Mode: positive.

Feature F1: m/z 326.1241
strong (>30%): 70.0659 [C4H8N+] 88.0764 [C4H10NO+] 109.0528 [C6H7NO+•] 137.0601 [C8H9O2+] 178.0868 [C10H12NO2+] 213.1239 248.1287 [C14H18NO3+ loss of CH2O4]
medium (5-30%): 86.0972 [C5H12N+] 130.0867 [C6H12NO2+] 180.1023 [C10H14NO2+] 183.1498 188.1075 [C12H14NO+] 205.1104 206.1181 [C12H16NO2+] 211.1446 238.1080 [C12H16NO4+ loss of C3H4O3] 266.1392 308.1587
Call: Ion formula probably C15H20NO7+. Eluted at 6.5 min.

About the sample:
Source given for the study: cereal vinegar sediment (food)
Instrument: Q Exactive HF-X
Preparation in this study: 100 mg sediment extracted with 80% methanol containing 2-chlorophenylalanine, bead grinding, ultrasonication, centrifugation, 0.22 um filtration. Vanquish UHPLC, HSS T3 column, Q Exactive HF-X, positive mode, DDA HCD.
Extract: 80% methanol
Method: positive mode, HSS T3, Q Exactive HF-X
Material: cereal vinegar sediment
Project: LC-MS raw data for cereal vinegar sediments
